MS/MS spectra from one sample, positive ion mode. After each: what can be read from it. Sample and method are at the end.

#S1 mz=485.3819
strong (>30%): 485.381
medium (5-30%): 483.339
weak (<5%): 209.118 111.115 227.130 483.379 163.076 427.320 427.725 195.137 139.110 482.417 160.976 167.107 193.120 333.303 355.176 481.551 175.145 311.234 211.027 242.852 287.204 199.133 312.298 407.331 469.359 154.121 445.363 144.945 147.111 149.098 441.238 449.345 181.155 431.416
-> Neutral losses: C6H6 to 407.331. Composition C26H54NaO6+; not identified further. Another ion of the same compound would help confirm this. tR 342 s.

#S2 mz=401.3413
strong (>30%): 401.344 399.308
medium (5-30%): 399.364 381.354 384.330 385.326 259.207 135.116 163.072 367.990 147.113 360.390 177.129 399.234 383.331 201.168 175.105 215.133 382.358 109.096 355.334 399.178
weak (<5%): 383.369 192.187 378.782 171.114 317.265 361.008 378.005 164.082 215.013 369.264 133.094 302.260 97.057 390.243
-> Neutral losses: H2O to 383.331, CH2O2 to 355.334. Best ion formula, uncertain: C27H45O2+. tR 349 s.

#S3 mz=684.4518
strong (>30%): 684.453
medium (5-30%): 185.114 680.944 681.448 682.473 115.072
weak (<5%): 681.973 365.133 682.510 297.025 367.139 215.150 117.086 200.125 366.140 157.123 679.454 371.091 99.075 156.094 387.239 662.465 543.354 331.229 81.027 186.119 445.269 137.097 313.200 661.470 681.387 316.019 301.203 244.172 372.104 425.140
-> Small ions: 157.123 C9H17O2+, 137.097 C9H13O+. tR 352 s.

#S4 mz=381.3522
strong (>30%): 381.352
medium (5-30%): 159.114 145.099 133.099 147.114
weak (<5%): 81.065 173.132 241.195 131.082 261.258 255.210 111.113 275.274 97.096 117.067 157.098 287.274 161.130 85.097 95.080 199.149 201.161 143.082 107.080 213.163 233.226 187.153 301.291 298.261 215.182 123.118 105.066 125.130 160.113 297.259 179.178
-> Best ion formula, uncertain: C28H45+. This scan alone may not settle the call. (p = 0.76). tR 349 s.

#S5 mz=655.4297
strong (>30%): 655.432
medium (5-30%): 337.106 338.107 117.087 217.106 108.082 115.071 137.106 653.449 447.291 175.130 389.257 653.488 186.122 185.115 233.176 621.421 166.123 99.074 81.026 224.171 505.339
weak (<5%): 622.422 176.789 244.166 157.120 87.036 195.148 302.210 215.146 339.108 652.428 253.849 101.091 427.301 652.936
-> Best ion formula, uncertain: C36H65KNaO6+. Another ion of the same compound would help confirm this. tR 345 s.

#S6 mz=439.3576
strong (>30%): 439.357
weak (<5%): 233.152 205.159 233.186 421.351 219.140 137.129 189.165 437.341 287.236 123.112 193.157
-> Best ion formula, uncertain: C30H47O2+. tR 352 s.

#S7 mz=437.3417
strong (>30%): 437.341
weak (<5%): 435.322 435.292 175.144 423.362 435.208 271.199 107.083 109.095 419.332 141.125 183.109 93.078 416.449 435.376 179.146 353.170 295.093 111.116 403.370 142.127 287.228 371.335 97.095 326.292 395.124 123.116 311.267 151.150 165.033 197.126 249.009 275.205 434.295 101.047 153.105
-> Neutral losses: H2O to 419.332. Best ion formula, uncertain: C30H45O2+. This scan alone may not settle the call. tR 345 s.

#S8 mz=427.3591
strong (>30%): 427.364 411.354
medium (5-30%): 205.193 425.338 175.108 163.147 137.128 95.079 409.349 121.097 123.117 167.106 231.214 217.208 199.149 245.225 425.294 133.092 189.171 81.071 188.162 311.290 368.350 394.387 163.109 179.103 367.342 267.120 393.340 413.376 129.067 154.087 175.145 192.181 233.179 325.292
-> Neutral losses: H2O to 409.349. Small ions: 154.087 C8H12NO2+, 123.117 C9H15+, 81.071 C6H9+. tR 342 s.

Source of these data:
Source: Homo sapiens
MS platform: maXis
Clinical group: healthy
Material: skin
Data set: DrugMetabolism
Keywords: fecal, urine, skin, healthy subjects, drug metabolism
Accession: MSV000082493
